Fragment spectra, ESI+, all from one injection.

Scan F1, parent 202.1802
intense [above 40% of base peak]: [202.1801 [C11H24NO2+ (precursor)] 184.1696 [C11H22NO+ (loss of H2O)] 170.1538 [C10H20NO+ (loss of CH4O)]]
moderate [10-40%]: [200.0625]
faint [below 10%]: [188.2027 153.9823]
ID: Likely formula C11H23NO2 ([M+H]+, ion C11H24NO2+). Estimated probability 0.80. Retention time: 28.0 min. Collision energy 21.

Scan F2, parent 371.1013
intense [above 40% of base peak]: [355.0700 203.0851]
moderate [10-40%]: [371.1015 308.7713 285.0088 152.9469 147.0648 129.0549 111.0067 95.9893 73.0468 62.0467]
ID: Reads as siloxane background ion. Estimated probability 0.95. The spectrum may be mixed. Retention time: 28.0 min. Collision energy 21.

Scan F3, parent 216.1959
intense [above 40% of base peak]: [216.1957 [C12H26NO2+ (precursor)] 203.0850 198.1854 [C12H24NO+ (loss of H2O)] 184.1697 [C11H22NO+ (loss of CH4O)]]
moderate [10-40%]: [210.9675 126.1273 [C8H16N+ (loss of C4H10O2)] 125.0050 82.0884 80.0977]
faint [below 10%]: [100.0793]
ID: Likely formula C12H25NO2 ([M+H]+, ion C12H26NO2+). Estimated probability 0.85. Retention time: 28.0 min. Collision energy 21.

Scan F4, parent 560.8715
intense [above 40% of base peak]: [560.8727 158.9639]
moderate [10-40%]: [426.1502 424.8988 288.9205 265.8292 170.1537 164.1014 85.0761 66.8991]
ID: Reads as inorganic or metal-containing ion. Estimated probability 0.80. Retention time: 28.0 min. Collision energy 21.

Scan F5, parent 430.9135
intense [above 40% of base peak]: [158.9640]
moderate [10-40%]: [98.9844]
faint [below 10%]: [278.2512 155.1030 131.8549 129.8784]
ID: Reads as inorganic or metal-containing ion. Estimated probability 0.65. The spectrum may be mixed. Retention time: 28.1 min. Collision energy 21.

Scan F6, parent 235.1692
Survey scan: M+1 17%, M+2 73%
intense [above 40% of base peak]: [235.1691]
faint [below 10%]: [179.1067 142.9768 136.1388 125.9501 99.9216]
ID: Best ion formula, uncertain: C15H23O2+. Retention time: 28.0 min. Collision energy 21.

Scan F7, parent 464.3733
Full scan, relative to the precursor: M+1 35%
intense [above 40% of base peak]: [74.0964 [C4H12N+]]
faint [below 10%]: [464.3730 [C28H50NO4+ (precursor)] 389.1708 339.3450 338.2231 316.1483 274.1729 214.1112 149.0237 118.0687 105.0624 88.9605]
ID: Best ion formula, uncertain: C28H50NO4+. A better scan would help confirm this. Estimated probability 0.76. Retention time: 28.0 min. Collision energy 21.

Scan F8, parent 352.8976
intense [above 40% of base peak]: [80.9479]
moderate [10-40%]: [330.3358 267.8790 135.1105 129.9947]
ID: Probably not a sample metabolite as such: salt cluster ion, C4O4ClF6Na4+. A better scan would help confirm this. Estimated probability 0.94. Retention time: 28.0 min. Collision energy 21.

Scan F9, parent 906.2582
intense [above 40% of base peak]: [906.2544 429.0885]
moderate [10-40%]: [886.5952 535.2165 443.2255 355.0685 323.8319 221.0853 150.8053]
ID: Reads as siloxane background ion. A better scan would help confirm this. Estimated probability 0.93. Retention time: 28.1 min. Collision energy 21.

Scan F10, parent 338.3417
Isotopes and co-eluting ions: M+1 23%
intense [above 40% of base peak]: [338.3417 [C22H44NO+ (precursor)]]
faint [below 10%]: [321.3156 [C22H41O+ (loss of NH3)] 291.0146 288.7628 256.2640 [C16H34NO+ (loss of C6H10)] 178.2057 124.9922]
ID: Best ion formula, uncertain: C22H44NO+. Estimated probability 0.86. Retention time: 28.0 min. Collision energy 21.
Possible structures for C22H43NO [M+H]+ (probability): 0.12 N-cyclohexylhexadecanamide, CCCCCCCCCCCCCCCC(=O)NC1CCCCC1 | 0.88 none of these

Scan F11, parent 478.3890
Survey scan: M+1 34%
intense [above 40% of base peak]: [88.1120 [C5H14N+]]
moderate [10-40%]: [478.3887 [C29H52NO4+ (precursor)]]
faint [below 10%]: [415.9283 239.8348 71.0855 [C5H11+] 55.9454 53.9213]
ID: Best ion formula, uncertain: C29H52NO4+. Class: Steroids and steroid derivatives. Estimated probability 0.86. Retention time: 28.0 min. Collision energy 21.

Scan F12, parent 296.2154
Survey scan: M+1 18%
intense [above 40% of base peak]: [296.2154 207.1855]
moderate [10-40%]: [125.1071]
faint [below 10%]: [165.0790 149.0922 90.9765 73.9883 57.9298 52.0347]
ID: Ranked ion formulas (unconfirmed): C16H30N3S+ (51% of fragment height). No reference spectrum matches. Retention time: 28.0 min. Collision energy 21.

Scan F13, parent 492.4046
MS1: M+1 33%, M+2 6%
intense [above 40% of base peak]: [102.1277 [C6H16N+]]
moderate [10-40%]: [492.4047 [C30H54NO4+ (precursor)]]
faint [below 10%]: [289.8983 220.9349 158.9641 130.0120 97.9277 88.9392 85.1012 [C6H13+] 75.8793 70.0325]
ID: Tentatively CCCCCCNC(=O)CCC(C)C1CCC2C3C(O)CC4CC(O)CCC4(C)C3CC(O)C12C or a related isomer (C30H53NO4, [M+H]+). Estimated probability 0.62. Retention time: 28.1 min. Collision energy 21.
Possible structures for C30H53NO4 [M+H]+ (probability): 0.24 CCCCCCNC(=O)CCC(C)C1CCC2C3C(O)CC4CC(O)CCC4(C)C3CC(O)C12C | 0.04 CCCCCCNC(=O)CCC(C)C1CCC2C3C(O)C(O)C4CC(O)CCC4(C)C3CCC12C (in silico) | 0.72 none of these

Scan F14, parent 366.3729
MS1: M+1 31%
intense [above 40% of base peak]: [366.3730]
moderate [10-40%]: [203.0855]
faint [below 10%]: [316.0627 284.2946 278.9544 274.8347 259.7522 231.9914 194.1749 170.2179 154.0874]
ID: Composition C24H48NO+; not identified further. A better scan would help confirm this. Retention time: 28.0 min. Collision energy 21.

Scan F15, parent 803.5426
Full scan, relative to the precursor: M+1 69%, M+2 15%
intense [above 40% of base peak]: [413.2660 [C24H38NaO4+]]
moderate [10-40%]: [203.0859 [C16H11+]]
faint [below 10%]: [582.9279 573.8766 532.6219 370.1299 305.2423]
ID: Best ion formula, uncertain: C48H76NaO8+. Estimated probability 0.51. Retention time: 28.0 min. Collision energy 21.

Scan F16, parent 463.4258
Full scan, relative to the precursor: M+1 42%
intense [above 40% of base peak]: [338.3415 [C22H44NO+ (loss of C7H11NO)] 74.0964 [C4H12N+]]
moderate [10-40%]: [463.4273 [C29H55N2O2+ (precursor)]]
faint [below 10%]: [221.8198 168.1345 58.0277]
ID: Best ion formula, uncertain: C29H55N2O2+. Estimated probability 0.62. Retention time: 28.0 min. Collision energy 21.
Possible structures for C29H54N2O2 [M+H]+ (probability): 0.13 N-cyclohexyl-N-(cyclohexylcarbamoyl)hexadecanamide, CCCCCCCCCCCCCCCC(=O)N(C(=O)NC1CCCCC1)C1CCCCC1 | 0.87 none of these

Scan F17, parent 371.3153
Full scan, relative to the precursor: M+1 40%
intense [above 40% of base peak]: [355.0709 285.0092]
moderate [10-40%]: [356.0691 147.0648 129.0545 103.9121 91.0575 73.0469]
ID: Reads as siloxane background ion. Estimated probability 0.95. Retention time: 28.0 min. Collision energy 21.

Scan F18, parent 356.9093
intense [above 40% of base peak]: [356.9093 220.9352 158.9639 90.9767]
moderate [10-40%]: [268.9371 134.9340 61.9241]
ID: Reads as inorganic or metal-containing ion. Estimated probability 0.80. Retention time: 28.0 min. Collision energy 21.

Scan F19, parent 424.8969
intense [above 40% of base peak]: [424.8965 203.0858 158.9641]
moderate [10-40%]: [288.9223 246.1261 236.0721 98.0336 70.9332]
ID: Reads as inorganic or metal-containing ion. A better scan would help confirm this. Estimated probability 0.78. Retention time: 28.0 min. Collision energy 21.

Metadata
Sample origin: Homo sapiens; human cytomegalovirus
MS platform: Thermo Orbitrap Exploris 240
Preparation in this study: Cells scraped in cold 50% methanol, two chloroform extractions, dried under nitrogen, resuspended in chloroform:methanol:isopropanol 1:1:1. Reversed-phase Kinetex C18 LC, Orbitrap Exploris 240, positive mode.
Time: 72 hours post infection
Strain: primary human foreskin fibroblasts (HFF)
Material: cultured primary fibroblast cells
Method: positive mode, reversed phase C18
Treatment: HCMV infection with vehicle (water)
Study: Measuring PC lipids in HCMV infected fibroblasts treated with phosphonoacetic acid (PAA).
